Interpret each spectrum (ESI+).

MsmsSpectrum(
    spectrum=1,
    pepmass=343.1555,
    msms={163.074: (999, "C10H11O2+"), 181.049: (207, "C9H9O4+"), 183.083: 202, 184.105: 245, 193.025: 223, 199.079: 249, 219.107: 181, 315.012: 55}
)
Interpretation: Tentatively Di(propylene glycol) dibenzoate, CC(COCC(C)OC(=O)c1ccccc1)OC(=O)c1ccccc1 (C20H22O5, [M+H]+). This scan alone may not settle the call. Eluted at 2.0 min.
Chance of each structure for C20H22O5 [M+H]+: Di(propylene glycol) dibenzoate, CC(COCC(C)OC(=O)c1ccccc1)OC(=O)c1ccccc1 0.51 | 3-(3-benzoyloxypropoxy)propyl benzoate, O=C(OCCCOCCCOC(=O)c1ccccc1)c1ccccc1 0.07 | 2-(2-benzoyloxypropoxy)propyl benzoate, CC(COC(=O)c1ccccc1)OCC(C)OC(=O)c1ccccc1 0.06 | not listed 0.36

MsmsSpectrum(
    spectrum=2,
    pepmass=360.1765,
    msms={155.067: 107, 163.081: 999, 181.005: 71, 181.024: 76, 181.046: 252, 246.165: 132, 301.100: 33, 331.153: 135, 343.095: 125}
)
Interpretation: Ion formula C20H26NO5+; adduct and structure open. This scan alone may not settle the call. Some main peaks are unassigned, so the spectrum may be mixed. Eluted at 2.1 min.

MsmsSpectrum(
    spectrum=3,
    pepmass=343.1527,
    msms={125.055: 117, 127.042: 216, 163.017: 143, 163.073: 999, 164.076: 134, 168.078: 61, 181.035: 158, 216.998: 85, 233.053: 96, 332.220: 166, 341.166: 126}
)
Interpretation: Ion formula C20H23O5+; adduct and structure open. This scan alone may not settle the call. Some main peaks are unassigned, so the spectrum may be mixed. Eluted at 2.1 min.

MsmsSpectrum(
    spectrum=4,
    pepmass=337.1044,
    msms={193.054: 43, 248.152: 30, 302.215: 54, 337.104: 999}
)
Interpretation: Tentative composition C18H18NaO5+. This scan alone may not settle the call. Eluted at 2.1 min.

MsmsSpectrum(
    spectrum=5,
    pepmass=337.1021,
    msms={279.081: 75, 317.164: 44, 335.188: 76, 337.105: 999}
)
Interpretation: Tentative composition C18H18NaO5+. This scan alone may not settle the call. Eluted at 2.1 min.

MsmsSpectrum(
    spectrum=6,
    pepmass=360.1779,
    msms={106.074: 92, 123.007: 156, 132.935: 42, 163.075: (999, "C10H11O2+"), 164.082: 107, 181.029: 114, 181.050: (398, "C9H9O4+"), 182.059: (116, "C12H8NO+"), 219.123: (107, "C10H19O5+"), 307.133: (103, "C20H19O3+ (2 H2O + NH3 lost)"), 343.143: 125}
)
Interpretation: [M+NH4]+ of C20H22O5; probably Di(propylene glycol) dibenzoate, CC(COCC(C)OC(=O)c1ccccc1)OC(=O)c1ccccc1 or a near isomer. Likely class: Benzene and substituted derivatives. This scan alone may not settle the call. Eluted at 2.1 min.
Chance of each structure for C20H22O5 [M+NH4]+: Di(propylene glycol) dibenzoate, CC(COCC(C)OC(=O)c1ccccc1)OC(=O)c1ccccc1 0.42 | 2-(2-benzoyloxypropoxy)propyl benzoate, CC(COC(=O)c1ccccc1)OCC(C)OC(=O)c1ccccc1 0.17 | 2-(1-benzoyloxypropan-2-yloxy)propyl benzoate, CC(COC(=O)c1ccccc1)OC(C)COC(=O)c1ccccc1 0.09 | 3-(3-benzoyloxypropoxy)propyl benzoate, O=C(OCCCOCCCOC(=O)c1ccccc1)c1ccccc1 0.07 | not listed 0.25

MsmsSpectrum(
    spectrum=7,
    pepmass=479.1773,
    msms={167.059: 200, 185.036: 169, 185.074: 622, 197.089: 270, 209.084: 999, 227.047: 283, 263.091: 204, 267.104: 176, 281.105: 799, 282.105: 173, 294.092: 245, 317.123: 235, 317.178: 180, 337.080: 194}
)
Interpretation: Ion formula C20H31O13+; adduct and structure open. This scan alone may not settle the call. Some main peaks are unassigned, so the spectrum may be mixed. Eluted at 2.2 min.

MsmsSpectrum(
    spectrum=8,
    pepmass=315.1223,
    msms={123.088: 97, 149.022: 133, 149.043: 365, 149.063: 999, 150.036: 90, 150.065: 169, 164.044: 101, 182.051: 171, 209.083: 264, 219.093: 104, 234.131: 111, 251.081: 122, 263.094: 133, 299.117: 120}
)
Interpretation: Tentative composition C18H19O5+. This scan alone may not settle the call. Some main peaks are unassigned, so the spectrum may be mixed. Eluted at 2.2 min.

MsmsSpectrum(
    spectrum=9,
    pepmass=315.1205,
    msms={149.059: (999, "C9H9O2+"), 150.066: 174, 185.079: (79, "C9H13O4+"), 197.080: (103, "C10H13O4+"), 209.068: 75, 219.113: 60, 227.057: 39, 227.095: 82, 263.085: 64, 263.101: 60, 280.125: 54, 281.098: 94, 282.099: 56, 299.103: 72}
)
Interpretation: [M+H]+ of C18H18O5, probably Diethylene glycol dibenzoate, O=C(OCCOCCOC(=O)c1ccccc1)c1ccccc1. This scan alone may not settle the call. Eluted at 2.2 min.
Chance of each structure for C18H18O5 [M+H]+: Diethylene glycol dibenzoate, O=C(OCCOCCOC(=O)c1ccccc1)c1ccccc1 0.87 | not listed 0.13

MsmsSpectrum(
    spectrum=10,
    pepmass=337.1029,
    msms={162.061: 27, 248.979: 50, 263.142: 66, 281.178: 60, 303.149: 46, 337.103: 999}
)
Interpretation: Tentative composition C18H18NaO5+. This ion alone may not settle the call. Eluted at 2.2 min.

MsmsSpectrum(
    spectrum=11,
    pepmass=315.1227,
    msms={98.072: 33, 105.000: 41, 105.033: (146, "C7H5O+ benzoyl"), 106.040: 37, 149.061: (999, "C9H9O2+"), 150.060: 136, 159.085: 51, 167.107: (48, "C10H15O2+"), 205.089: 37, 252.079: 77, 273.226: 38}
)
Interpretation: [M+H]+ of C18H18O5, probably Diethylene glycol dibenzoate, O=C(OCCOCCOC(=O)c1ccccc1)c1ccccc1. Eluted at 2.3 min.
Chance of each structure for C18H18O5 [M+H]+: Diethylene glycol dibenzoate, O=C(OCCOCCOC(=O)c1ccccc1)c1ccccc1 0.83 | not listed 0.17

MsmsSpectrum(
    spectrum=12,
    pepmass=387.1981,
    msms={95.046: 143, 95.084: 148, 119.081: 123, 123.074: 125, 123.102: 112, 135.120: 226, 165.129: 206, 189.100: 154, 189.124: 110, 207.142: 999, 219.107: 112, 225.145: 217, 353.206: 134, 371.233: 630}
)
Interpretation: Tentative composition C19H31O8+. Some main peaks are unassigned, so the spectrum may be mixed. Eluted at 2.4 min.

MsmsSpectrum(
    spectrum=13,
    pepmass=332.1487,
    msms={105.019: (98, "C3H5O4+"), 105.036: 117, 127.077: (126, "C7H11O2+"), 149.060: (999, "C9H9O2+"), 150.069: 165, 157.070: 84, 167.102: 70, 200.104: 79, 231.041: 96, 268.098: (91, "C16H14NO3+ (C2H8O2 lost)"), 277.109: 157, 296.144: 94, 315.115: 75, 332.146: (72, "precursor")}
)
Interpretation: Ion formula C18H22NO5+; adduct and structure open. This scan alone may not settle the call. Eluted at 2.5 min.
Chance of each structure for C18H18O5 [M+NH4]+: Diethylene glycol dibenzoate, O=C(OCCOCCOC(=O)c1ccccc1)c1ccccc1 0.30 | not listed 0.70

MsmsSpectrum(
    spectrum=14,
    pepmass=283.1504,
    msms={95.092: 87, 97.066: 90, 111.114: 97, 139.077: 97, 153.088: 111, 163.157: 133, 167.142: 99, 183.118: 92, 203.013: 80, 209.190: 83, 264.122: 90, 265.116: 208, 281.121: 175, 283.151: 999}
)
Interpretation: Tentative composition C15H23O5+. This scan alone may not settle the call. Eluted at 2.5 min.

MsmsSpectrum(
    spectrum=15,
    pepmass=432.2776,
    msms={133.085: (228, "C6H13O3+"), 177.101: 114, 177.120: 99, 189.087: 131, 239.154: 131, 253.073: 134, 307.143: 116, 343.133: 145, 353.219: (142, "C16H33O8+ (C2H9NO2 lost)"), 371.233: 107, 389.083: 131, 415.256: (999, "C18H39O10+ (NH3 lost)"), 416.246: (162, "C17H38NO10+ (CH4 lost)"), 432.278: (442, "precursor")}
)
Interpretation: Tentative composition C18H42NO10+. This ion alone may not settle the call. Eluted at 2.5 min.

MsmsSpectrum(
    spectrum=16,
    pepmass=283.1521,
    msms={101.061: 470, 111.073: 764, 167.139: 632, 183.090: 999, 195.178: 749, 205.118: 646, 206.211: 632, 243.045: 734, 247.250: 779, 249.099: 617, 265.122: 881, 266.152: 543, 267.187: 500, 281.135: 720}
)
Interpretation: Tentative composition C15H23O5+. This scan alone may not settle the call. Some main peaks are unassigned, so the spectrum may be mixed. Eluted at 2.6 min.

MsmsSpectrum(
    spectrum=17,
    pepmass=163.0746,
    msms={105.033: (337, "C7H5O+ (C3H6O lost)"), 117.061: 134, 163.074: (999, "precursor")}
)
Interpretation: Ion formula C10H11O2+; adduct and structure open. This scan alone may not settle the call. Eluted at 2.6 min.
Chance of each structure for C10H10O2 [M+H]+: Benzoylacetone, CC(=O)CC(=O)c1ccccc1 0.26 | Allyl benzoate, C=CCOC(=O)c1ccccc1 0.13 | cyclopropyl benzoate, O=C(OC1CC1)c1ccccc1 0.03 | not listed 0.58

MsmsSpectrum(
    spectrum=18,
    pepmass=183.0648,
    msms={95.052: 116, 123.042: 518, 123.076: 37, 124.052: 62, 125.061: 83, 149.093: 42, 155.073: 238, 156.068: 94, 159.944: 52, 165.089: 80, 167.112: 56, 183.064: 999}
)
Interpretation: Ion formula C9H11O4+; adduct and structure open. This scan alone may not settle the call. Eluted at 2.6 min.

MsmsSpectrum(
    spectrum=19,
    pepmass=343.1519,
    msms={105.036: 148, 157.062: 68, 163.075: (999, "C10H11O2+"), 164.077: 160, 171.096: 42, 181.054: 43, 206.115: 60, 209.161: 40, 235.046: 50, 257.153: (45, "C17H21O2+ (C3H2O3 lost)"), 265.072: 42, 296.117: 49, 307.135: (43, "C20H19O3+ (2 H2O lost)"), 309.215: 52}
)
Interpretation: Tentatively Di(propylene glycol) dibenzoate, CC(COCC(C)OC(=O)c1ccccc1)OC(=O)c1ccccc1 (C20H22O5, [M+H]+). This scan alone may not settle the call. Eluted at 2.6 min.
Chance of each structure for C20H22O5 [M+H]+: Di(propylene glycol) dibenzoate, CC(COCC(C)OC(=O)c1ccccc1)OC(=O)c1ccccc1 0.59 | 2-(2-benzoyloxypropoxy)propyl benzoate, CC(COC(=O)c1ccccc1)OCC(C)OC(=O)c1ccccc1 0.08 | 3-(3-benzoyloxypropoxy)propyl benzoate, O=C(OCCCOCCCOC(=O)c1ccccc1)c1ccccc1 0.06 | not listed 0.27

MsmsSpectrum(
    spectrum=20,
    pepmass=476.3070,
    msms={89.063: 109, 133.085: (292, "C6H13O3+"), 153.057: 91, 177.111: (345, "C8H17O4+"), 191.074: 110, 251.138: 97, 265.141: 98, 267.108: 112, 267.156: 266, 283.167: 112, 425.223: 119, 459.278: (738, "C20H43O11+ (NH3 lost)"), 460.274: (328, "C19H42NO11+ (CH4 lost)"), 476.310: (999, "precursor")}
)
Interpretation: Tentative composition C20H46NO11+. Eluted at 2.7 min.

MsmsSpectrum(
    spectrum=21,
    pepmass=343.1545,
    msms={105.034: (324, "C7H5O+"), 106.040: 73, 163.014: 70, 163.075: (999, "C10H11O2+"), 164.078: 150, 193.044: 68, 211.070: 106, 231.054: 62, 235.072: 61, 281.088: 78, 291.106: 116, 308.180: 67, 327.118: 77, 341.151: 106}
)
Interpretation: Tentatively Di(propylene glycol) dibenzoate, CC(COCC(C)OC(=O)c1ccccc1)OC(=O)c1ccccc1 (C20H22O5, [M+H]+). Likely class: Benzene and substituted derivatives. Eluted at 2.7 min.
Chance of each structure for C20H22O5 [M+H]+: Di(propylene glycol) dibenzoate, CC(COCC(C)OC(=O)c1ccccc1)OC(=O)c1ccccc1 0.60 | 2-(2-benzoyloxypropoxy)propyl benzoate, CC(COC(=O)c1ccccc1)OCC(C)OC(=O)c1ccccc1 0.07 | 3-(3-benzoyloxypropoxy)propyl benzoate, O=C(OCCCOCCCOC(=O)c1ccccc1)c1ccccc1 0.05 | not listed 0.28

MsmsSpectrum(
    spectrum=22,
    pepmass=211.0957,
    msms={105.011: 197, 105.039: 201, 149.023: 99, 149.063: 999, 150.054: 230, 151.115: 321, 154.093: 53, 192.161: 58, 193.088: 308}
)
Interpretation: Tentative composition C11H15O4+. This scan alone may not settle the call. Some main peaks are unassigned, so the spectrum may be mixed. Eluted at 2.7 min.

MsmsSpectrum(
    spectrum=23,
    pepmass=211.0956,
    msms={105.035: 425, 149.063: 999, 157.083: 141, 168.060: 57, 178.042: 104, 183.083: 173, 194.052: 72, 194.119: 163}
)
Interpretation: Tentative composition C11H15O4+. Some main peaks are unassigned, so the spectrum may be mixed. Eluted at 2.7 min.

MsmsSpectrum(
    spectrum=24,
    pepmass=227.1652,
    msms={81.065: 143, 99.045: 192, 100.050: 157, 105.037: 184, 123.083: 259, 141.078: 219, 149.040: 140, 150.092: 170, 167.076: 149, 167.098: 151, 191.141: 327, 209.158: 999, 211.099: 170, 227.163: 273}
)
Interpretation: Ion formula C13H23O3+; adduct and structure open. This scan alone may not settle the call. Eluted at 2.8 min.

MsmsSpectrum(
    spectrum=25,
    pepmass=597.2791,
    msms={121.068: 462, 198.078: 257, 207.133: 303, 233.082: (288, "C13H13O4+"), 235.134: (322, "C14H19O3+"), 249.117: 291, 253.141: (878, "C14H21O4+"), 271.155: (503, "C14H23O5+"), 283.157: (568, "C15H23O5+"), 289.164: (999, "C14H25O6+"), 290.179: 314, 307.154: (318, "C17H23O5+"), 365.136: 469, 435.168: (405, "C15H31O14+")}
)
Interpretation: Ion C26H45O15+, likely [M+H]+ of C26H44O15; structure open. This scan alone may not settle the call. Eluted at 2.8 min.

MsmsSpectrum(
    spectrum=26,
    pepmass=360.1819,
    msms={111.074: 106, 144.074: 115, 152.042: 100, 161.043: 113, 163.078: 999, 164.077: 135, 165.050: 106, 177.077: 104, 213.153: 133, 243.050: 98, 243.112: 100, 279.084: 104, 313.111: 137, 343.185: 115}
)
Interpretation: Tentative composition C20H26NO5+. This scan alone may not settle the call. Some main peaks are unassigned, so the spectrum may be mixed. Eluted at 2.8 min.

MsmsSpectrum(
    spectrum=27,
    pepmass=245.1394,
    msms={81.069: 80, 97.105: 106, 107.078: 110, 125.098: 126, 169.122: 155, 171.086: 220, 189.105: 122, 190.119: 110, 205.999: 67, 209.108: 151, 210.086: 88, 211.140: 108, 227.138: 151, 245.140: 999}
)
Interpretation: Tentative composition C12H21O5+. This scan alone may not settle the call. Eluted at 2.9 min.

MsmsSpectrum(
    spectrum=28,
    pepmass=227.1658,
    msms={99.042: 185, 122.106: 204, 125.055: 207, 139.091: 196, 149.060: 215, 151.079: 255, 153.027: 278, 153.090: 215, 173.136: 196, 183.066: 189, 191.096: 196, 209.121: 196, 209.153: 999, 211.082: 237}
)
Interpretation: Ion formula C13H23O3+; adduct and structure open. This scan alone may not settle the call. Eluted at 2.9 min.

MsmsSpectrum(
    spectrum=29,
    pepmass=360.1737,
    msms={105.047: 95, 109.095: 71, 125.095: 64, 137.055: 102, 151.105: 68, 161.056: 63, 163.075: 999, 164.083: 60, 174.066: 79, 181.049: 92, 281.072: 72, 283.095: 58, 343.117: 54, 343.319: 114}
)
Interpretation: Tentative formulas, best first: C15H26N3O7+ 0.13. Eluted at 2.9 min.

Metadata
Species: Homo sapiens
Instrument: maXis
Sample: method: reverse phase C18, positive ESI, maXis II; material: skin swab; clinical group: deceased; extract: 80% methanol; treatment: decomposition of donor body outdoors
Title: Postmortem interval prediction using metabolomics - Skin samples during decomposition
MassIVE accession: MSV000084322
